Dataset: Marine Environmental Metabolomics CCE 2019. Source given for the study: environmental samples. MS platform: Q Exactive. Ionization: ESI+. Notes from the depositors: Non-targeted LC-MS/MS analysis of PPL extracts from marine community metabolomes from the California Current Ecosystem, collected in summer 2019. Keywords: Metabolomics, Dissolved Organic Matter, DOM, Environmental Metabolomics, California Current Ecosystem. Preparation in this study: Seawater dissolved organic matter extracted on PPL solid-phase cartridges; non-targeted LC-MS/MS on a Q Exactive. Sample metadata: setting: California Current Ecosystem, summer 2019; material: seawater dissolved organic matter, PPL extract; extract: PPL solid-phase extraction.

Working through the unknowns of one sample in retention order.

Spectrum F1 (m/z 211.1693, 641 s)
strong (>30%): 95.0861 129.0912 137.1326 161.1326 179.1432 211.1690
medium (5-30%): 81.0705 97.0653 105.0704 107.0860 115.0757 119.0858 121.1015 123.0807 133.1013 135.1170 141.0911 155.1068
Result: A weak lead: FA 12:2 methyl ester, C13H22O2, [M+H]+.
Fragment ions: m/z 211.1690 precursor; m/z 179.1432 C12H19O+ (loss of CH4O); m/z 161.1326 C12H17+ (loss of CH6O2); m/z 155.1068 C9H15O2+ (loss of C4H8); m/z 141.0911 C8H13O2+ (loss of C5H10); m/z 137.1326 C10H17+ (loss of C3H6O2); m/z 135.1170 C10H15+ (loss of C3H8O2); m/z 129.0912 C7H13O2+ (loss of C6H10); m/z 123.0807 C8H11O+ (loss of C5H12O); m/z 115.0757 C6H11O2+ (loss of C7H12); m/z 107.0860 C8H11+; m/z 105.0704 C8H9+; m/z 97.0653 C6H9O+; m/z 95.0861 C7H11+; m/z 81.0705 C6H9+

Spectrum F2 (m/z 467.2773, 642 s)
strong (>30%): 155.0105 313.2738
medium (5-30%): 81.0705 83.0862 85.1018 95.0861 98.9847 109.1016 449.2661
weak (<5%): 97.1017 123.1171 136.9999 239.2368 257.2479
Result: Tentative composition C22H44O8P+.
Fragment ions: m/z 449.2661 C22H42O7P+ (loss of H2O); m/z 313.2738 C19H37O3+; m/z 155.0105 C3H8O5P+; m/z 136.9999 C3H6O4P+; m/z 109.1016 C8H13+; m/z 98.9847 H4O4P+; m/z 97.1017 C7H13+; m/z 95.0861 C7H11+; m/z 85.1018 C6H13+; m/z 83.0862 C6H11+; m/z 81.0705 C6H9+

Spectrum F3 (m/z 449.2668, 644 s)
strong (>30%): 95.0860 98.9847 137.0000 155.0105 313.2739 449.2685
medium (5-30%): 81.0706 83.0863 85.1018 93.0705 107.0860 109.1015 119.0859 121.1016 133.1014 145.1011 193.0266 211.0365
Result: Tentative composition C22H42O7P+. This spectrum alone may not be enough to confirm it.
Fragment ions: m/z 449.2685 precursor; m/z 313.2739 C19H37O3+; m/z 211.0365 C6H12O6P+; m/z 193.0266 C6H10O5P+; m/z 155.0105 C3H8O5P+; m/z 137.0000 C3H6O4P+; m/z 119.0859 C9H11+; m/z 109.1015 C8H13+; m/z 107.0860 C8H11+; m/z 98.9847 H4O4P+; m/z 95.0860 C7H11+; m/z 93.0705 C7H9+; m/z 85.1018 C6H13+; m/z 83.0863 C6H11+; m/z 81.0706 C6H9+
Structure candidates for C22H41O7P [M+H]+, most likely first: CCCCCC=CCC=CCCCCCCCC(=O)OCC(O)COP(=O)(O)OC 0.27; CCCCCC=CCC=CCCCCCCCC(=O)OC(CO)COP(=O)(O)OC (in silico) 0.03; not listed 0.70

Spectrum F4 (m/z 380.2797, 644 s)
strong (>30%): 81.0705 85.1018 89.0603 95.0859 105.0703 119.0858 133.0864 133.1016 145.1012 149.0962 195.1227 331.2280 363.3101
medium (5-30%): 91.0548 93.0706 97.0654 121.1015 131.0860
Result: C22H38NO4+; most likely C22H34O4 as [M+NH4]+. No structure assigned.
Fragment ions: m/z 331.2280 C21H31O3+ (loss of CH7NO); m/z 149.0962 C10H13O+; m/z 131.0860 C10H11+; m/z 119.0858 C9H11+; m/z 105.0703 C8H9+; m/z 97.0654 C6H9O+; m/z 95.0859 C7H11+; m/z 93.0706 C7H9+; m/z 91.0548 C7H7+; m/z 85.1018 C6H13+; m/z 81.0705 C6H9+

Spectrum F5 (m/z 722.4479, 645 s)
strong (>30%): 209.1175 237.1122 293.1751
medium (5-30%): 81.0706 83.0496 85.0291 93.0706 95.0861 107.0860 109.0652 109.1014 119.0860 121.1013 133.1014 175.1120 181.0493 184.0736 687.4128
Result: C39H64NO11+; most likely C39H60O11 as [M+NH4]+. No structure assigned. A better scan would help confirm this.
Fragment ions: m/z 687.4128 C39H59O10+ (loss of H2O + NH3); m/z 293.1751 C17H25O4+; m/z 237.1122 C13H17O4+; m/z 209.1175 C12H17O3+; m/z 184.0736 C9H12O4+•; m/z 181.0493 C9H9O4+; m/z 175.1120 C12H15O+; m/z 119.0860 C9H11+; m/z 109.1014 C8H13+; m/z 109.0652 C7H9O+; m/z 107.0860 C8H11+; m/z 95.0861 C7H11+; m/z 93.0706 C7H9+; m/z 85.0291 C4H5O2+; m/z 83.0496 C5H7O+; m/z 81.0706 C6H9+

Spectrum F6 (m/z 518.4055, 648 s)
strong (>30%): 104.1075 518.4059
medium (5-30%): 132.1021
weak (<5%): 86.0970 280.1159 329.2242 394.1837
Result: [M+H]+ of C28H55NO7; a weak lead is LDGCC 18:0, CCCCCCCCCCCCCCCCCC(=O)OCC(O)COC(OCC[N+](C)(C)C)C(=O)[O-] or something close to it.
Fragment ions: m/z 518.4059 precursor; m/z 132.1021 C6H14NO2+; m/z 104.1075 C5H14NO+
Structure candidates for C28H55NO7 [M+H]+, most likely first: LDGCC 18:0, CCCCCCCCCCCCCCCCCC(=O)OCC(O)COC(OCC[N+](C)(C)C)C(=O)[O-] 0.60; not listed 0.40

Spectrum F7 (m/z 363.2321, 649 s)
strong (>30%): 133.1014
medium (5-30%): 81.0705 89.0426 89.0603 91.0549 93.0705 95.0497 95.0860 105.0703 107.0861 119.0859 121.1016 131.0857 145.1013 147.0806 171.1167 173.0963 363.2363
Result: Tentative composition C25H31O2+.
Fragment ions: m/z 363.2363 precursor; m/z 173.0963 C12H13O+; m/z 171.1167 C13H15+; m/z 147.0806 C10H11O+; m/z 131.0857 C10H11+; m/z 119.0859 C9H11+; m/z 107.0861 C8H11+; m/z 105.0703 C8H9+; m/z 95.0860 C7H11+; m/z 95.0497 C6H7O+; m/z 93.0705 C7H9+; m/z 91.0549 C7H7+; m/z 81.0705 C6H9+

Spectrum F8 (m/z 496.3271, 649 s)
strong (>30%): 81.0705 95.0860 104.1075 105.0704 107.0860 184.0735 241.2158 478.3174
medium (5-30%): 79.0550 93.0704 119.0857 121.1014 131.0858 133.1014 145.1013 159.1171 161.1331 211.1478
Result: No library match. No formula scored well. Losses from the precursor: H2O to 478.3174. By mass alone: 161.1331 C12H17+, 159.1171 C12H15+, 131.0858 C10H11+, 119.0857 C9H11+, 107.0860 C8H11+, 105.0704 C8H9+, 104.1075 C5H14NO+, 95.0860 C7H11+, 93.0704 C7H9+, 81.0705 C6H9+. Often a marker: 104.1075 (choline); isomers are possible.

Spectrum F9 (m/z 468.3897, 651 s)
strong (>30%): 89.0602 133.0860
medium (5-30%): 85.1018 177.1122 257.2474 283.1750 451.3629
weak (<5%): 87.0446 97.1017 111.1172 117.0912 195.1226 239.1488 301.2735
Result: C24H54NO7+; most likely C24H50O7 as [M+NH4]+. No structure assigned. Likely class: Organooxygen compounds.
Fragment ions: m/z 451.3629 C24H51O7+ (loss of NH3); m/z 283.1750 C12H27O7+; m/z 257.2474 C16H33O2+; m/z 85.1018 C6H13+
Structure candidates for C24H50O7 [M+NH4]+, most likely first: Hexaethylene glycol monododecyl ether, CCCCCCCCCCCCOCCOCCOCCOCCOCCOCCO 0.38; CCCCCCCCCCC(C)OCCOCCOCCOCCOCCOCCO (in silico) 0.05; not listed 0.57

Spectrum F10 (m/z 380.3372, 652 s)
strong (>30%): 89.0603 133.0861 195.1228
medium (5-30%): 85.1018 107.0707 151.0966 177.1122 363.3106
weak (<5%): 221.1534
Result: [M+NH4]+ of C20H42O5; a weak lead is 3,6,9,12-Tetraoxatetracosan-1-ol, CCCCCCCCCCCCOCCOCCOCCOCCO or something close to it. Likely class: Organooxygen compounds.
Fragment ions: m/z 363.3106 C20H43O5+ (loss of NH3); m/z 195.1228 C8H19O5+; m/z 151.0966 C6H15O4+; m/z 107.0707 C4H11O3+; m/z 85.1018 C6H13+
Structure candidates for C20H42O5 [M+NH4]+, most likely first: 3,6,9,12-Tetraoxatetracosan-1-ol, CCCCCCCCCCCCOCCOCCOCCOCCO 0.68; 2-[2-[2-(2-dodecan-2-yloxyethoxy)ethoxy]ethoxy]ethanol, CCCCCCCCCCC(C)OCCOCCOCCOCCO 0.09; 2-[2-[2-(2-dodecan-3-yloxyethoxy)ethoxy]ethoxy]ethanol, CCCCCCCCCC(CC)OCCOCCOCCOCCO 0.06; not listed 0.17

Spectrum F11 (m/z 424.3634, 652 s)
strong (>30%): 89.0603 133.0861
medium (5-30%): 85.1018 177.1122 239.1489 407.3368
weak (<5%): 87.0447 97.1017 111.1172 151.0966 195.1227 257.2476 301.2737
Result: Likely Laureth-5, CCCCCCCCCCCCOCCOCCOCCOCCOCCO or a close isomer (C22H46O6, [M+NH4]+). Likely class: Organooxygen compounds.
Fragment ions: m/z 407.3368 C22H47O6+ (loss of NH3); m/z 239.1489 C10H23O6+; m/z 151.0966 C6H15O4+; m/z 85.1018 C6H13+
Structure candidates for C22H46O6 [M+NH4]+, most likely first: Laureth-5, CCCCCCCCCCCCOCCOCCOCCOCCOCCO 0.82; not listed 0.18

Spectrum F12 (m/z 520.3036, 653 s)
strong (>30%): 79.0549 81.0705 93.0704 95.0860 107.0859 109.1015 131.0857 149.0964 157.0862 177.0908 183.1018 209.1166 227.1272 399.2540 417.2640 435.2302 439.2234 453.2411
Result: Tentative composition C26H47ClNO7+.
Fragment ions: m/z 453.2411 C25H38ClO5+ (loss of CH9NO2); m/z 435.2302 C25H36ClO4+ (loss of CH11NO3); m/z 399.2540 C22H38ClNO3+•; m/z 183.1018 C10H15O3+; m/z 177.0908 C11H13O2+; m/z 157.0862 C8H13O3+; m/z 149.0964 C10H13O+; m/z 131.0857 C10H11+; m/z 109.1015 C8H13+; m/z 107.0859 C8H11+; m/z 95.0860 C7H11+; m/z 93.0704 C7H9+; m/z 81.0705 C6H9+; m/z 79.0549 C6H7+

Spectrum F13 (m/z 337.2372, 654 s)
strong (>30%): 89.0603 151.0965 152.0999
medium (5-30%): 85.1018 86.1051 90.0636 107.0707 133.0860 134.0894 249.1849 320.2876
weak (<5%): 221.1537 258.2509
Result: C20H33O4+; most likely C20H32O4 as [M+H]+. No structure assigned.
Fragment ions: m/z 249.1849 C16H25O2+ (loss of C4H8O2); m/z 221.1537 C14H21O2+; m/z 151.0965 C6H15O4+; m/z 107.0707 C4H11O3+; m/z 85.1018 C6H13+

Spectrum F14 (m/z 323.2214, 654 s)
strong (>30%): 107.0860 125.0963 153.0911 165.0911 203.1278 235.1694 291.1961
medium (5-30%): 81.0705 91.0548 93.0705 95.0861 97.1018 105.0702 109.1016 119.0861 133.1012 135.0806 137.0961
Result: C19H31O4+; most likely C19H30O4 as [M+H]+. No structure assigned.
Fragment ions: m/z 291.1961 C18H27O3+ (loss of CH4O); m/z 235.1694 C15H23O2+ (loss of C4H8O2); m/z 203.1278 C10H19O4+; m/z 165.0911 C10H13O2+; m/z 153.0911 C9H13O2+; m/z 137.0961 C9H13O+; m/z 135.0806 C9H11O+; m/z 125.0963 C8H13O+; m/z 119.0861 C9H11+; m/z 109.1016 C8H13+; m/z 107.0860 C8H11+; m/z 105.0702 C8H9+; m/z 97.1018 C7H13+; m/z 95.0861 C7H11+; m/z 93.0705 C7H9+; m/z 91.0548 C7H7+; m/z 81.0705 C6H9+

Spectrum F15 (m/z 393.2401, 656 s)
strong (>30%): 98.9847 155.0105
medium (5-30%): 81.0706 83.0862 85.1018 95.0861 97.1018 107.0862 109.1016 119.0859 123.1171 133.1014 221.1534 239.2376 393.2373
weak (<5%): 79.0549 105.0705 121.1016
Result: The ion is C19H38O6P+. Likely class: Glycerophospholipids.
Fragment ions: m/z 393.2373 precursor; m/z 239.2376 C16H31O+; m/z 155.0105 C3H8O5P+; m/z 123.1171 C9H15+; m/z 119.0859 C9H11+; m/z 109.1016 C8H13+; m/z 107.0862 C8H11+; m/z 105.0705 C8H9+; m/z 98.9847 H4O4P+; m/z 97.1018 C7H13+; m/z 95.0861 C7H11+; m/z 85.1018 C6H13+; m/z 83.0862 C6H11+; m/z 81.0706 C6H9+; m/z 79.0549 C6H7+

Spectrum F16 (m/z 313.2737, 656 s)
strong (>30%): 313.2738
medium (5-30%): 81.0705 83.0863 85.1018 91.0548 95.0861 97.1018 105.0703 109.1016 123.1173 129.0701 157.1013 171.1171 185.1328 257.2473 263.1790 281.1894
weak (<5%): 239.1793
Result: Probably MG 16:0, C19H38O4, as [M+H-H2O]+.
Fragment ions: m/z 313.2738 precursor; m/z 257.2473 C16H33O2+ (loss of C3H4O); m/z 123.1173 C9H15+; m/z 109.1016 C8H13+; m/z 105.0703 C8H9+; m/z 97.1018 C7H13+; m/z 95.0861 C7H11+; m/z 91.0548 C7H7+; m/z 85.1018 C6H13+; m/z 83.0863 C6H11+; m/z 81.0705 C6H9+

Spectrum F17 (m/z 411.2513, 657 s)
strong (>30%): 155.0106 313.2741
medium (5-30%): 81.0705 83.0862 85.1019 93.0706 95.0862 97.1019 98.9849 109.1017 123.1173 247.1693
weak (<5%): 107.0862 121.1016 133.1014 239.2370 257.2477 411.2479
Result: Probably LPA 16:0, C19H39O7P, as [M+H]+.
Fragment ions: m/z 411.2479 precursor; m/z 313.2741 C19H37O3+ (loss of H3PO4); m/z 257.2477 C16H33O2+; m/z 247.1693 C16H23O2+; m/z 239.2370 C16H31O+; m/z 155.0106 C3H8O5P+; m/z 123.1173 C9H15+; m/z 109.1017 C8H13+; m/z 107.0862 C8H11+; m/z 98.9849 H4O4P+; m/z 97.1019 C7H13+; m/z 95.0862 C7H11+; m/z 93.0706 C7H9+; m/z 85.1019 C6H13+; m/z 83.0862 C6H11+; m/z 81.0705 C6H9+

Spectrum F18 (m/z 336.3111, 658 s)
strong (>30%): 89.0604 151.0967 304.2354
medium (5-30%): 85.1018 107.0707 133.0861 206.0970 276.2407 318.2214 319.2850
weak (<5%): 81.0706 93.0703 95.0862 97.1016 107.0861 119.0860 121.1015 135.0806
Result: [M+NH4]+ of C18H38O4; a weak lead is Triethylene Glycol Monododecyl Ether, CCCCCCCCCCCCOCCOCCOCCO or something close to it. Likely class: Organooxygen compounds.
Fragment ions: m/z 319.2850 C18H39O4+ (loss of NH3); m/z 151.0967 C6H15O4+; m/z 119.0860 C9H11+; m/z 107.0861 C8H11+; m/z 107.0707 C4H11O3+; m/z 95.0862 C7H11+; m/z 93.0703 C7H9+; m/z 85.1018 C6H13+
Structure candidates for C18H38O4 [M+NH4]+, most likely first: Triethylene Glycol Monododecyl Ether, CCCCCCCCCCCCOCCOCCOCCO 0.65; not listed 0.35

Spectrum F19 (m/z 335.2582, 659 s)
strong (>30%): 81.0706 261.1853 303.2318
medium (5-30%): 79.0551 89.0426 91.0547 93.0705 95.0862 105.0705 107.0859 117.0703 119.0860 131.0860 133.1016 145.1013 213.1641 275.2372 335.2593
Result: C21H35O3+; most likely C21H34O3 as [M+H]+. No structure assigned.
Fragment ions: m/z 335.2593 precursor; m/z 303.2318 C20H31O2+ (loss of CH4O); m/z 275.2372 C19H31O+ (loss of C2H4O2); m/z 261.1853 C17H25O2+ (loss of C4H10O); m/z 131.0860 C10H11+; m/z 119.0860 C9H11+; m/z 117.0703 C9H9+; m/z 107.0859 C8H11+; m/z 105.0705 C8H9+; m/z 95.0862 C7H11+; m/z 93.0705 C7H9+; m/z 91.0547 C7H7+; m/z 81.0706 C6H9+; m/z 79.0551 C6H7+

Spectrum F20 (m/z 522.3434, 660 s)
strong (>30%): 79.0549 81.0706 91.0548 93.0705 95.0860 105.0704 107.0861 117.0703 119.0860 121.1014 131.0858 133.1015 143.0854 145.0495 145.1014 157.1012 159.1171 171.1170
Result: C29H48NO7+; most likely C29H44O7 as [M+NH4]+. No structure assigned.
Fragment ions: m/z 171.1170 C13H15+; m/z 159.1171 C12H15+; m/z 157.1012 C12H13+; m/z 145.0495 C6H9O4+; m/z 143.0854 C11H11+; m/z 131.0858 C10H11+; m/z 119.0860 C9H11+; m/z 117.0703 C9H9+; m/z 107.0861 C8H11+; m/z 105.0704 C8H9+; m/z 95.0860 C7H11+; m/z 93.0705 C7H9+; m/z 91.0548 C7H7+; m/z 81.0706 C6H9+; m/z 79.0549 C6H7+

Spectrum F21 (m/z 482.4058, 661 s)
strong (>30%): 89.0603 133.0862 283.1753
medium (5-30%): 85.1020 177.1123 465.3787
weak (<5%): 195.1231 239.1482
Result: C25H56NO7+; most likely C25H52O7 as [M+NH4]+. No structure assigned. Likely class: Organooxygen compounds.
Fragment ions: m/z 465.3787 C25H53O7+ (loss of NH3); m/z 283.1753 C12H27O7+; m/z 195.1231 C8H19O5+; m/z 85.1020 C6H13+
Structure candidates for C25H52O7 [M+NH4]+, most likely first: CCCCCCCCCCCCCOCCOCCOCCOCCOCCOCCO 0.27; CCCCCCCCCCCC(C)OCCOCCOCCOCCOCCOCCO (in silico) 0.08; not listed 0.65

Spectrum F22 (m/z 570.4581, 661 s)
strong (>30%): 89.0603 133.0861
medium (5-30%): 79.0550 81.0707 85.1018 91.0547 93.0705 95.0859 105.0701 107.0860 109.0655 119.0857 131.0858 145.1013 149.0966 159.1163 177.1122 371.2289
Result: C29H64NO9+; most likely C29H60O9 as [M+NH4]+. No structure assigned. A better scan would help confirm this.
Fragment ions: m/z 371.2289 C16H35O9+; m/z 177.1122 C8H17O4+; m/z 159.1163 C12H15+; m/z 149.0966 C10H13O+; m/z 131.0858 C10H11+; m/z 119.0857 C9H11+; m/z 109.0655 C7H9O+; m/z 107.0860 C8H11+; m/z 105.0701 C8H9+; m/z 95.0859 C7H11+; m/z 93.0705 C7H9+; m/z 91.0547 C7H7+; m/z 89.0603 C4H9O2+; m/z 85.1018 C6H13+; m/z 81.0707 C6H9+; m/z 79.0550 C6H7+
Structure candidates for C29H60O9 [M+NH4]+, most likely first: CCCCCCCCCCCCCOCCOCCOCCOCCOCCOCCOCCOCCO 0.17; CCCCCCCCCCCCOCCOCCOCCOCCOCCOCCOCCOCCOC 0.03; not listed 0.80

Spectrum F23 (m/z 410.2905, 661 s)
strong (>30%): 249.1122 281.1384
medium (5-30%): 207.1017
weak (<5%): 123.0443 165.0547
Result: Tentative composition C23H40NO5+. A better scan would help confirm this. Some main peaks are unassigned, so the spectrum may be mixed.

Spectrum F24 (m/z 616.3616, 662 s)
strong (>30%): 518.3846 616.3614
medium (5-30%): 89.0604 95.0862 426.3368 444.3468 500.3739 524.3144 598.3505
weak (<5%): 81.0705 93.0704 107.0860 113.0964 119.0857 133.1015 147.1172 156.1024 408.3265
Result: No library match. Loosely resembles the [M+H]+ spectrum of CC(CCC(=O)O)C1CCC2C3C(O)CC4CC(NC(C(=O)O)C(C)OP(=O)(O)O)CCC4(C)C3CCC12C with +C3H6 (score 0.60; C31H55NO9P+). Ranked ion formulas (unconfirmed): C33H55KNO7+, score 0.31. Losses from the precursor: H3PO4 to 518.3846. By mass alone: 156.1024 C8H14NO2+, 147.1172 C11H15+, 119.0857 C9H11+, 113.0964 C7H13O+, 107.0860 C8H11+, 93.0704 C7H9+, 89.0604 C4H9O2+, 81.0705 C6H9+.

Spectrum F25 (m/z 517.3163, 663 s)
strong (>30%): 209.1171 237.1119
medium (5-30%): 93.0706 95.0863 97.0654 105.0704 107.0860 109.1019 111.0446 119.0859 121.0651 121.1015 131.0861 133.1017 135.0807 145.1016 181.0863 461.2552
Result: C30H45O7+; most likely C30H44O7 as [M+H]+. No structure assigned.
Fragment ions: m/z 461.2552 C26H37O7+ (loss of C4H8); m/z 237.1119 C13H17O4+; m/z 209.1171 C12H17O3+; m/z 181.0863 C10H13O3+; m/z 135.0807 C9H11O+; m/z 131.0861 C10H11+; m/z 121.0651 C8H9O+; m/z 119.0859 C9H11+; m/z 111.0446 C6H7O2+; m/z 109.1019 C8H13+; m/z 107.0860 C8H11+; m/z 105.0704 C8H9+; m/z 97.0654 C6H9O+; m/z 95.0863 C7H11+; m/z 93.0706 C7H9+
